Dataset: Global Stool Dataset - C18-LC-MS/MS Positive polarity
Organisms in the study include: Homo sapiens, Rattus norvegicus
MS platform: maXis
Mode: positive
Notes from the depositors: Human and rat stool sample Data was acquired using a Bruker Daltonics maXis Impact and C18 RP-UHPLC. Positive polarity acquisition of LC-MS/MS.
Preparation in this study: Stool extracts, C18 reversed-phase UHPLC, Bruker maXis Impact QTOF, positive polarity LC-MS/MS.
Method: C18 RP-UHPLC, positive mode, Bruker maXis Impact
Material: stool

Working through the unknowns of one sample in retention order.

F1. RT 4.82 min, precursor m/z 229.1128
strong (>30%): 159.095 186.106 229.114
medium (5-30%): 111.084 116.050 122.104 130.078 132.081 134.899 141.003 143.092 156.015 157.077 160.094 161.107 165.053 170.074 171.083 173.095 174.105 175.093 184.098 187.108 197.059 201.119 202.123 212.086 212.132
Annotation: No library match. Tentative formulas, best first: C9H17N4OS+ (50% of fragment height). Precursor loses CO to 201.119, HNCO to 186.106.

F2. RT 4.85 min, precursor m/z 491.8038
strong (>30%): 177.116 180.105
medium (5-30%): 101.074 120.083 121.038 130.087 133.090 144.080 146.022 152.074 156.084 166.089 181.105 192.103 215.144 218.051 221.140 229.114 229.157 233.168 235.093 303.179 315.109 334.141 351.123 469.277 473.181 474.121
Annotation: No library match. Formula: undetermined. Low-mass fragments fit 130.087 C6H12NO2+.

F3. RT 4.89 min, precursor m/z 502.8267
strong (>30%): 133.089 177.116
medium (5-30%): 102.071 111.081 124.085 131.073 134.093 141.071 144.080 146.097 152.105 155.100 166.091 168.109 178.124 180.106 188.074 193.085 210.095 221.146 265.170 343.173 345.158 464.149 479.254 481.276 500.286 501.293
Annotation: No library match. Formula: undetermined. Low-mass fragments fit 141.071 C11H9+, 111.081 C7H11O+.

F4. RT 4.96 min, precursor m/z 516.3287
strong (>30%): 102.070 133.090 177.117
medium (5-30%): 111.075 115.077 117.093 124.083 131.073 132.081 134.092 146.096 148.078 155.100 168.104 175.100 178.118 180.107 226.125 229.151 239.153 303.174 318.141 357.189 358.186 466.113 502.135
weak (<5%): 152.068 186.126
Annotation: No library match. Formula: undetermined. Low-mass fragments fit 146.096 C10H12N+, 132.081 C9H10N+.

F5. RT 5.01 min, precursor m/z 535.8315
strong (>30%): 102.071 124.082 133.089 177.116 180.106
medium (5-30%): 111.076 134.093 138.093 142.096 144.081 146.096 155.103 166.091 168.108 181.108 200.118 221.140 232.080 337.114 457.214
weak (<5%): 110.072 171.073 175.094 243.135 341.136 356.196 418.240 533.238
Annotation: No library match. Formula: undetermined. Low-mass fragments fit 146.096 C10H12N+, 144.081 C10H10N+.

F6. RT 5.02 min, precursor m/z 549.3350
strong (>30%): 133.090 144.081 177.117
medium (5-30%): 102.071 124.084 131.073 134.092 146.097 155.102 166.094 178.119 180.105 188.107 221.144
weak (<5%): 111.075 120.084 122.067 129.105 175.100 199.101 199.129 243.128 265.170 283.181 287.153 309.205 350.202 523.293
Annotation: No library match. Formula: undetermined. Low-mass fragments fit 146.097 C10H12N+, 144.081 C10H10N+.

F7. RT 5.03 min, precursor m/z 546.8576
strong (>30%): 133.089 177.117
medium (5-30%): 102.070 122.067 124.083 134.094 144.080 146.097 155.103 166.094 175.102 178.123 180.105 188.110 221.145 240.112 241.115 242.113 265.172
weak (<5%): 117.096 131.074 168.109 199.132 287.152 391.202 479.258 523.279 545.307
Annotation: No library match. Formula: undetermined. Low-mass fragments fit 146.097 C10H12N+, 144.080 C10H10N+.

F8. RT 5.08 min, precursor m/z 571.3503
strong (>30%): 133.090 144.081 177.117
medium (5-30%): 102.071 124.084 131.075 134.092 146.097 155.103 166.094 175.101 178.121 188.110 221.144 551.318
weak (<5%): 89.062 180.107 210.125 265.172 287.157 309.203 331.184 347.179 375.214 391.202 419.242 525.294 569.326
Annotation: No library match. Formula: undetermined. Low-mass fragments fit 146.097 C10H12N+, 144.081 C10H10N+.

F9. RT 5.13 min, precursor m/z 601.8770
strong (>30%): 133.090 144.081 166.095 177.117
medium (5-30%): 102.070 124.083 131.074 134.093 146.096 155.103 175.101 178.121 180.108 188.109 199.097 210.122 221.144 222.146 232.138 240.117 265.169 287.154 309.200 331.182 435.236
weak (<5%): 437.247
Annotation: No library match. Formula: undetermined. Low-mass fragments fit 146.096 C10H12N+, 144.081 C10H10N+.

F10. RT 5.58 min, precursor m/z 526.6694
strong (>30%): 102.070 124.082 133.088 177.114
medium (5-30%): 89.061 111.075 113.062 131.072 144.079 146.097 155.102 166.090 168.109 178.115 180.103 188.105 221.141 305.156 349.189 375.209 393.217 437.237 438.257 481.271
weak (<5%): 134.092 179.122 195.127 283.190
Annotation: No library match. Formula: undetermined. Low-mass fragments fit 146.097 C10H12N+, 89.061 C4H9O2+.

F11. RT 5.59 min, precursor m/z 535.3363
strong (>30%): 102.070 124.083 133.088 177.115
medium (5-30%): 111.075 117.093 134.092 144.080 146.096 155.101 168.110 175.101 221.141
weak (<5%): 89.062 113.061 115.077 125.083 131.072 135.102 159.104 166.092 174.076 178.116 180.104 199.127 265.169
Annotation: Ion formula C29H47N2O7+; adduct and structure open. Likely class: Steroids and steroid derivatives. This scan alone may not settle the call. Confidence 0.95.
Annotated peaks: m/z 144.080 C10H10N+ | m/z 146.096 C10H12N+

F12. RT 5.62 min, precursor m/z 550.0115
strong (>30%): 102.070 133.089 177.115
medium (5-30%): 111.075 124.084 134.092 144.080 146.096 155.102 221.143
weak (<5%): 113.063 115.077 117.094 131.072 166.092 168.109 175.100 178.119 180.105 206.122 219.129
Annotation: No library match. Formula: undetermined. Low-mass fragments fit 146.096 C10H12N+, 144.080 C10H10N+.

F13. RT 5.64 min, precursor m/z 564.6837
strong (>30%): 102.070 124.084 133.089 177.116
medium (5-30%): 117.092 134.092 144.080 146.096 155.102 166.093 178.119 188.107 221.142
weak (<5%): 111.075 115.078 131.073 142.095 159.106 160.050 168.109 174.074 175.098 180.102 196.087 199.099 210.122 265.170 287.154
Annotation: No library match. Formula: undetermined. Low-mass fragments fit 146.096 C10H12N+, 144.080 C10H10N+.

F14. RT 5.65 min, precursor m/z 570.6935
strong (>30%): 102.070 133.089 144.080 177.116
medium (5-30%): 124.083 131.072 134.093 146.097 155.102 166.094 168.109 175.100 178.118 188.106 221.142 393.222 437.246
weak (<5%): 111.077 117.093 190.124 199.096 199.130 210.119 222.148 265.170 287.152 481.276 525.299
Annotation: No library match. Formula: undetermined. Low-mass fragments fit 146.097 C10H12N+, 144.080 C10H10N+.

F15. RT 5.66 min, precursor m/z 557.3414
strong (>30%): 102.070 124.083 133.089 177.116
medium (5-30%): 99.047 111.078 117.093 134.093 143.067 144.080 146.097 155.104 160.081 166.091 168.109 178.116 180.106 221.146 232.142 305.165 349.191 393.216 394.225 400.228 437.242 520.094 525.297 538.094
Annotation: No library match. Formula: undetermined. Low-mass fragments fit 146.097 C10H12N+, 144.080 C10H10N+.

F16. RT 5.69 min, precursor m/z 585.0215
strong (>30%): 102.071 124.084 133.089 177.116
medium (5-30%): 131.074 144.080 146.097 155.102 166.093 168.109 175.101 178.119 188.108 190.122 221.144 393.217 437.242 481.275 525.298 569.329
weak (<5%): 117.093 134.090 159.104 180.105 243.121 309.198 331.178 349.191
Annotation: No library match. Formula: undetermined. Low-mass fragments fit 146.097 C10H12N+, 144.080 C10H10N+.

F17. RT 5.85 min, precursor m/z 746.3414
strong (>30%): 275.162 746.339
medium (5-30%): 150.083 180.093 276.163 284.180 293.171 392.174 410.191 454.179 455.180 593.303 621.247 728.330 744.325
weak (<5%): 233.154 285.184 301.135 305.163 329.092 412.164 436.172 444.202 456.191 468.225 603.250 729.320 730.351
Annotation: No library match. Tentative formulas, best first: C41H49FN3O9+ (100% of fragment height). Precursor loses H2O to 728.330.

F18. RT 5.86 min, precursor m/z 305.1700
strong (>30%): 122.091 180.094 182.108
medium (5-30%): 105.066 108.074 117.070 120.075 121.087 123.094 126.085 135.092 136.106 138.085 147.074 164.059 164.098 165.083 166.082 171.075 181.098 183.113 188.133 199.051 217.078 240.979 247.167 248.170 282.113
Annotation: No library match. Formula: undetermined. Low-mass fragments fit 117.070 C9H9+.

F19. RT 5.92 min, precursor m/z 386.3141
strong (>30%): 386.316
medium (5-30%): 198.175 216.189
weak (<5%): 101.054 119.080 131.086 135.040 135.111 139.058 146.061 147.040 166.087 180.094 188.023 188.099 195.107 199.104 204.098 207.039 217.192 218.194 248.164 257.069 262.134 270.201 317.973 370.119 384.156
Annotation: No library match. Formula: undetermined. Low-mass fragments fit 131.086 C10H11+, 119.080 C4H11N2O2+.
